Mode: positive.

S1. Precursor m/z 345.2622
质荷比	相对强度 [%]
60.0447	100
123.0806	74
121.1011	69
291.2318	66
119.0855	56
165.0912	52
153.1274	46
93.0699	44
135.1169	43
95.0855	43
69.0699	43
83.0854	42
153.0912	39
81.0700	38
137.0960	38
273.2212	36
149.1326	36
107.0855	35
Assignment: Tentative composition C19H37O5+. Confidence 0.88. Eluted at 360 s.
Peaks: 291.2318: C19H31O2+ (loss of 3 H2O) | 273.2212: C19H29O+ (loss of H8O4) | 165.0912: C10H13O2+ | 153.1274: C10H17O+ | 153.0912: C9H13O2+ | 149.1326: C11H17+ | 137.0960: C9H13O+ | 135.1169: C10H15+ | 123.0806: C8H11O+ | 121.1011: C9H13+ | 119.0855: C9H11+ | 107.0855: C8H11+ | 95.0855: C7H11+ | 93.0699: C7H9+ | 83.0854: C6H11+ | 81.0700: C6H9+ | 69.0699: C5H9+

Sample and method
Organism or sample type: Panthera leo
Instrument: Q Exactive
Sample: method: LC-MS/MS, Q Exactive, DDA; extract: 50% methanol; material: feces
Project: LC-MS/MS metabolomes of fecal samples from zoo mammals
Tags: Feces
MassIVE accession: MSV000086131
